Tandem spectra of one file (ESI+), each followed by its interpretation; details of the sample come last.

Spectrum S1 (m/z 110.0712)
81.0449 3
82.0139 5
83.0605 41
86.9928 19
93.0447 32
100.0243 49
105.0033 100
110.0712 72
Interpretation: C5H8N3+; most likely C5H7N3 as [M+H]+. No structure assigned. Much of the strong signal is not assigned to this ion. Retention time: 0.9 min.

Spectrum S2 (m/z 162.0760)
72.0447 31 C3H6NO+
84.0445 23 C4H6NO+
84.0809 29 C5H10N+
85.0284 9 C4H5O2+
85.0842 54
97.0284 17 C5H5O2+
98.0601 8 C5H8NO+
116.9721 9
117.9797 6
126.0550 6 C6H8NO2+
127.0390 13 C6H7O3+
131.0898 22
144.0655 23 C6H10NO3+
162.0761 100 C6H12NO4+ precursor
Interpretation: Ion formula C6H12NO4+; adduct and structure open. Retention time: 0.9 min.
Ranked candidates: 3-amino-3-deoxy-glucopyranose, NC1C(O)C(O)OC(CO)C1O as [M+H-H2O]+, p=0.25 | 2-amino-6,8-dioxabicyclo[3.2.1]octane-3,4-diol, NC1C2COC(O2)C(O)C1O as [M+H]+, p=0.10 | Glucosamine, NC1C(O)OC(CO)C(O)C1O as [M+H-H2O]+, p=0.05 | 2-amino-3,4,5,6-tetrahydroxyhexanal, NC(C=O)C(O)C(O)C(O)CO as [M+H-H2O]+, p=0.04 | other, p=0.56

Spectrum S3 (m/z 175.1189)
70.0654 100 C4H8N+
72.0810 5 C4H10N+
112.0869 7 C5H10N3+
116.0706 49 C5H10NO2+ (*CCCC(N)C(=O)O)
130.0974 20 C5H12N3O+
157.1084 4
158.0924 15 C6H12N3O2+
175.1189 51 C6H15N4O2+ precursor
Interpretation: [M+H]+ of C6H14N4O2, probably Arginine, NC(N)=NCCCC(N)C(=O)O. Likely class: Carboxylic acids and derivatives. Retention time: 0.9 min.
Ranked candidates for C6H14N4O2 [M+H]+: Arginine, NC(N)=NCCCC(N)C(=O)O, p=0.84 | other, p=0.16

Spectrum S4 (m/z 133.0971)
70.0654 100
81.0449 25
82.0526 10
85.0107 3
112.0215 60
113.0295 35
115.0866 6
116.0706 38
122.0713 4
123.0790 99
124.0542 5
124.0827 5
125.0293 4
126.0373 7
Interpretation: C5H13N2O2+; most likely C5H12N2O2 as [M+H]+. No structure assigned. Much of the strong signal is not assigned to this ion. Retention time: 0.9 min.

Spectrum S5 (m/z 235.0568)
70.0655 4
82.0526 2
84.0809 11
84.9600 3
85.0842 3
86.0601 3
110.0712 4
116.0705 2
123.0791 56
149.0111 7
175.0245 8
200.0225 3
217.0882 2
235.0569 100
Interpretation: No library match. No confident formula. Retention time: 0.9 min.

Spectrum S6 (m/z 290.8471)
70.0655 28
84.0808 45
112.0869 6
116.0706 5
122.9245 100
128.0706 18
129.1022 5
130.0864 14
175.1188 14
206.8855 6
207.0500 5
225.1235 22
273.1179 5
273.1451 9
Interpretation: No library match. No confident formula. Fragments with one fitting formula: 84.0808 C5H10N+, 70.0655 C4H8N+. Retention time: 0.9 min.

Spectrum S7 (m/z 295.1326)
70.0655 84 C4H8N+
89.0234 2
97.0284 7 C5H5O2+
116.0706 100 C5H10NO2+
145.0317 3
163.0422 9 C6H11O3S+
259.1024 2
259.1277 4
277.1171 4
295.1299 21 C11H23N2O5S+ precursor
Interpretation: C11H23N2O5S+; most likely C11H22N2O5S as [M+H]+. No structure assigned. Likely class: Carboxylic acids and derivatives. Retention time: 0.9 min.

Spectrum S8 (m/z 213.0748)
70.0655 8 C4H8N+
84.0809 12 C5H10N+
110.0713 100 C5H8N3+
122.0712 8 C6H8N3+
123.0916 11
125.0714 5 C6H9N2O+
134.0598 5
150.0659 5
152.0703 8
153.0657 7
156.0769 28 C6H10N3O2+
195.0881 10
196.0480 30 C6H11KN3O2+
213.0744 16 C6H14KN4O2+ precursor
Interpretation: [M+K]+ of C6H14N4O2, probably Arginine, NC(N)=NCCCC(N)C(=O)O. Likely class: Carboxylic acids and derivatives. Another ion of the same compound would help confirm this. Retention time: 0.9 min.

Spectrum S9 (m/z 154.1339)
72.9374 3
81.0449 14 C4H5N2+
95.0604 86 C5H7N2+
109.9587 7
112.0214 4
113.0297 5
122.0712 9
123.0791 16
124.0544 3
133.0595 17
144.0478 22
154.1339 100 C8H16N3+ precursor
Interpretation: C8H16N3+; most likely C8H15N3 as [M+H]+. No structure assigned. Retention time: 1.0 min.

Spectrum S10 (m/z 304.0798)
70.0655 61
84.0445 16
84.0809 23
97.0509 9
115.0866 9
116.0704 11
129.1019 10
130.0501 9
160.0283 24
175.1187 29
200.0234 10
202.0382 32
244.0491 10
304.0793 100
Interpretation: Ion formula C10H19KNO7+; adduct and structure open. Another ion of the same compound would help confirm this. Retention time: 1.0 min.

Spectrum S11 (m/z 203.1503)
70.0654 83 C4H8N+
71.0606 21 C3H7N2+
72.0810 6 C4H10N+
88.0870 47 C3H10N3+
112.0870 2
115.0865 9 C5H11N2O+
116.0706 57 C5H10NO2+
133.0970 5 C5H13N2O2+
158.0925 10 C6H12N3O2+
158.1288 32 C7H16N3O+
172.1079 8 C7H14N3O2+
203.1502 100 C8H19N4O2+ precursor
Interpretation: [M+H]+ of C8H18N4O2; best candidate, uncertain: Symmetric dimethylarginine, CN=C(NC)NCCCC(N)C(=O)O. Likely class: Carboxylic acids and derivatives. Retention time: 1.0 min.
Ranked candidates for C8H18N4O2 [M+H]+: Symmetric dimethylarginine, CN=C(NC)NCCCC(N)C(=O)O, p=0.53 | N,N-dimethylarginine, [H]N=C(NCCCC(N)C(=O)O)N(C)C, p=0.12 | other, p=0.35

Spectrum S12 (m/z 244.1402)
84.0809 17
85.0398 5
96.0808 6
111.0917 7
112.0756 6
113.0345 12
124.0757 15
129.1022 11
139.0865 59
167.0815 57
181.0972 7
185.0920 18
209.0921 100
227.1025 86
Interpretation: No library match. No confident formula. Fragments with one fitting formula: 167.0815 C8H11N2O2+, 139.0865 C7H11N2O+, 129.1022 C6H13N2O+, 124.0757 C7H10NO+, 113.0345 C4H5N2O2+, 112.0756 C6H10NO+, 111.0917 C6H11N2+, 96.0808 C6H10N+, 85.0398 C3H5N2O+, 84.0809 C5H10N+. Retention time: 1.0 min.

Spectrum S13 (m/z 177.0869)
70.0654 8 C4H8N+
74.0603 100 C3H8NO+
84.0445 18 C4H6NO+
88.0216 8
90.0550 13 C3H8NO2+
102.0550 8 C4H8NO2+
120.0655 14 C4H10NO3+
128.9507 14
131.0814 6 C5H11N2O2+
134.0270 8
144.0478 7
146.9613 13
159.0764 16 C6H11N2O3+
177.0868 8 C6H13N2O4+ precursor
Interpretation: Tentatively Glycyl-dl-threonine, CC(O)C(NC(=O)CN)C(=O)O or a related isomer (C6H12N2O4, [M+H]+). Likely class: Carboxylic acids and derivatives. Retention time: 1.0 min.
Ranked candidates for C6H12N2O4 [M+H]+: Glycyl-dl-threonine, CC(O)C(NC(=O)CN)C(=O)O, p=0.62 | other, p=0.38

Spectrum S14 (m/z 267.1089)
81.0448 4 C4H5N2+
82.0527 6
84.0445 15 C4H6NO+
110.0712 98 C5H8N3+
166.0616 10 C7H8N3O2+
176.0817 52 C9H10N3O+
194.0924 9 C9H12N3O2+
204.0768 11 C10H10N3O2+
221.1033 44 C10H13N4O2+
239.1136 5 C10H15N4O3+
249.0977 31 C11H13N4O3+
249.1174 13
250.0821 5 C11H12N3O4+
267.1084 100 C11H15N4O4+ precursor
Interpretation: Tentatively O=C1CCC(C(=O)NC(Cc2cnc[nH]2)C(=O)O)N1 or a related isomer (C11H14N4O4, [M+H]+). Likely class: Carboxylic acids and derivatives. Retention time: 1.0 min.
Ranked candidates for C11H14N4O4 [M+H]+: O=C1CCC(C(=O)NC(Cc2cnc[nH]2)C(=O)O)N1, p=0.59 | other, p=0.41

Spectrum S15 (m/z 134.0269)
70.0654 64 C4H8N+
71.0494 100 C4H7O+
74.0239 8 C2H4NO2+
88.0216 19 C3H6NS+
88.0757 46
89.0480 6
102.0913 12
116.0705 6
Interpretation: Best ion formula, uncertain: C4H8NO2S+. May be an in-source fragment. Retention time: 1.0 min.

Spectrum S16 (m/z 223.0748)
88.0216 72 C3H6NS+
134.0269 100 C4H8NO2S+
223.0747 10 C7H15N2O4S+ precursor
Interpretation: [M+H]+ of C7H14N2O4S, probably Cystathionine, NC(CCSCC(N)C(=O)O)C(=O)O. Likely class: Carboxylic acids and derivatives. Retention time: 1.1 min.
Ranked candidates for C7H14N2O4S [M+H]+: Cystathionine, NC(CCSCC(N)C(=O)O)C(=O)O, p=0.90 | other, p=0.10

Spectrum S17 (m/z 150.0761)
74.0239 10 C2H4NO2+
86.0602 85 C4H8NO+
87.0442 64 C4H7O2+
104.0706 100 C4H10NO2+
114.0550 20 C5H8NO2+
132.0655 17 C5H10NO3+
150.0761 38 C5H12NO4+ precursor
Interpretation: [M+H]+ of C5H11NO4; best candidate, uncertain: NC(CC(O)CO)C(=O)O. Likely class: Carboxylic acids and derivatives. Retention time: 1.1 min.
Ranked candidates for C5H11NO4 [M+H]+: NC(CC(O)CO)C(=O)O, p=0.65 | 2-amino-4,4-dihydroxy-3-methylbutanoic acid, CC(C(O)O)C(N)C(=O)O, p=0.06 | other, p=0.29

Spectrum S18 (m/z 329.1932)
70.0654 40 C4H8N+
112.0869 13 C5H10N3+
116.0706 13 C5H10NO2+
127.0865 4 C6H11N2O+
140.0818 5 C6H10N3O+
154.0975 6 C7H12N3O+
155.0815 3 C7H11N2O2+
157.1085 11 C6H13N4O+
169.1084 19 C7H13N4O+
173.0921 12 C7H13N2O3+
197.1033 10 C8H13N4O2+
232.1405 6 C8H18N5O3+
312.1665 10 C13H22N5O4+
329.1932 100 C13H25N6O4+ precursor
Interpretation: Tentatively Arg-Gly-Pro, NC(N)=NCCCC(N)C(=O)NCC(=O)N1CCCC1C(=O)O or a related isomer (C13H24N6O4, [M+H]+). Likely class: Polypeptides. Retention time: 1.1 min.
Ranked candidates for C13H24N6O4 [M+H]+: Arg-Gly-Pro, NC(N)=NCCCC(N)C(=O)NCC(=O)N1CCCC1C(=O)O, p=0.60 | other, p=0.40

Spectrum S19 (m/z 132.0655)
86.0601 100 C4H8NO+
87.0441 23 C4H7O2+
114.0913 8
132.0655 33 C5H10NO3+ precursor
Interpretation: C5H10NO3+; most likely C5H9NO3 as [M+H]+. No structure assigned. Likely class: Carboxylic acids and derivatives. Retention time: 1.1 min.

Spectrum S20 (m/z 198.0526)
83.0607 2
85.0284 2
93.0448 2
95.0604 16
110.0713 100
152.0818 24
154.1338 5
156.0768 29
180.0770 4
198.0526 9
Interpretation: Ion formula C5H13NO5P+; adduct and structure open. Another ion of the same compound would help confirm this. Much of the strong signal is not assigned to this ion. Retention time: 1.1 min.

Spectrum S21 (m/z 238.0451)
86.0965 2
98.9754 2
104.1070 6
116.9857 2
118.0863 4 C5H12NO2+
119.0897 4
120.0906 5
121.0939 3
134.9965 2
176.9924 12 C3H7NaO5P+
184.0734 5
195.0029 100 C3H9NaO6P+
238.0452 11 C5H14NNaO6P+ precursor
Interpretation: [M+Na]+ of C5H14NO6P; best candidate, uncertain: glycerol-3-phosphoethanolamine, NCCOP(=O)(O)OCC(O)CO. Retention time: 1.1 min.
Ranked candidates for C5H14NO6P [M+Na]+: glycerol-3-phosphoethanolamine, NCCOP(=O)(O)OCC(O)CO, p=0.59 | other, p=0.41

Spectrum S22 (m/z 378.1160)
86.0601 10 C4H8NO+
95.0492 12 C6H7O+
106.0653 10 C7H8N+
122.0600 77 C7H8NO+
140.0705 59 C7H10NO2+
152.0705 21 C8H10NO2+
170.0812 16 C8H12NO3+
188.0917 94 C8H14NO4+
206.1022 10 C8H16NO5+
220.0369 9
276.0630 46 C10H15NO6P+
294.0736 100 C10H17NO7P+
324.0842 10 C11H19NO8P+
342.0948 19 C11H21NO9P+
Interpretation: Best ion formula, uncertain: C11H25NO11P+. Retention time: 1.1 min.
Ranked candidates for C11H24NO11P [M+H]+: O=P(O)(OCCNC1C(O)OC(CO)C(O)C1O)OCC(O)CO (in silico), p=0.15 | other, p=0.85

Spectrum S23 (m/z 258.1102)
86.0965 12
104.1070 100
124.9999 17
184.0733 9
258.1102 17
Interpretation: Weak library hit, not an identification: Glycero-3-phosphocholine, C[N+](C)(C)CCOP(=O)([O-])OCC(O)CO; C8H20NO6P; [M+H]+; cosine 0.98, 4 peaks. Ranked ion formulas (unconfirmed): C8H21NO6P+, score 0.70; C10H21KNO4+, score 0.17; C13H17NNaO3+, score 0.09. Under C8H21NO6P+: assigned ions: 184.0733 C5H15NO4P+, 124.9999 C2H6O4P+, 104.1070 C5H14NO+, 86.0965 C5H12N+. Retention time: 1.1 min.

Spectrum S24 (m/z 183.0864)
71.0494 18 C4H7O+
73.0288 17 C3H5O2+
81.0336 22 C5H5O+
83.0493 100 C5H7O+
85.0285 80 C4H5O2+
87.0442 36 C4H7O2+
91.0390 5 C3H7O3+
99.0441 62 C5H7O2+
103.0389 17 C4H7O3+
104.1070 15
111.0441 48 C6H7O2+
117.0552 5 C5H9O3+
129.0547 33 C6H9O3+
147.0652 25 C6H11O4+
Interpretation: [M+H]+ of C6H14O6; probably Mannitol, OCC(O)C(O)C(O)C(O)CO or a near isomer. Likely class: Organooxygen compounds. Retention time: 1.1 min.
Ranked candidates for C6H14O6 [M+H]+: Mannitol, OCC(O)C(O)C(O)C(O)CO, p=0.71 | other, p=0.29

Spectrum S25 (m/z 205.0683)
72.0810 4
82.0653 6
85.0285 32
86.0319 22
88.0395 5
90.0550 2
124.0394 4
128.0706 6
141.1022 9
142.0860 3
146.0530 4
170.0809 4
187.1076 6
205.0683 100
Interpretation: Ion formula C6H14NaO6+; adduct and structure open. Another ion of the same compound would help confirm this. Retention time: 1.1 min.

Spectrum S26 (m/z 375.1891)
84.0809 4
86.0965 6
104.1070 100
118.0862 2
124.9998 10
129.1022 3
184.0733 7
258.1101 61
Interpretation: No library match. Ranked ion formulas (unconfirmed): C18H28N2NaO5+, score 0.11. Fragments with one fitting formula: 104.1070 C5H14NO+, 86.0965 C5H12N+. Retention time: 1.1 min.

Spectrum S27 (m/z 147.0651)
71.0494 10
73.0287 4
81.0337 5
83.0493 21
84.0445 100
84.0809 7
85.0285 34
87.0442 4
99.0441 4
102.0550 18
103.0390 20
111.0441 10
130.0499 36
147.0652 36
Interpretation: Ion formula C6H11O4+; adduct and structure open. May be an in-source fragment. Much of the strong signal is not assigned to this ion. Retention time: 1.2 min.

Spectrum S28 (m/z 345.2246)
70.0654 5 C4H8N+
118.0862 100 C5H12NO2+
141.1021 5 C7H13N2O+
169.0972 18 C8H13N2O2+
211.1194 3
228.1456 51 C9H18N5O2+
345.2245 4 C14H29N6O4+ precursor
Interpretation: Best ion formula, uncertain: C14H29N6O4+. This spectrum alone may not be enough to confirm it. Retention time: 1.2 min.
Ranked candidates for C14H28N6O4 [M+H]+: Gly-Ile-Arg, CCC(C)C(NC(=O)CN)C(=O)NC(CCCN=C(N)N)C(=O)O, p=0.10 | glycylleucylarginine, CC(C)CC(NC(=O)CN)C(=O)NC(CCCN=C(N)N)C(=O)O, p=0.03 | other, p=0.87

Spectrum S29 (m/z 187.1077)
70.0654 55 C4H8N+
72.0811 10 C4H10N+
84.0446 4 C4H6NO+
84.0809 7 C5H10N+
86.0965 5 C5H12N+
102.0549 3
116.0706 100 C5H10NO2+
139.0583 6
141.1020 2
142.0862 2
159.1130 4
187.1077 15 C8H15N2O3+ precursor
Interpretation: [M+H]+ of C8H14N2O3; probably Alanyl-proline, CC(N)C(=O)N1CCCC1C(=O)O or a near isomer. Likely class: Carboxylic acids and derivatives. Retention time: 1.2 min.
Ranked candidates for C8H14N2O3 [M+H]+: Alanyl-proline, CC(N)C(=O)N1CCCC1C(=O)O, p=0.77 | other, p=0.23

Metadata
Listed for the study as a whole: Penicillium, Ampelomyces
MS platform: Q Exactive
Run details: time: 1 week; material: fungal mycelium culture extract; method: Q Exactive, Scherzo column
Project: Fungal symbiont annotation validation
Accession: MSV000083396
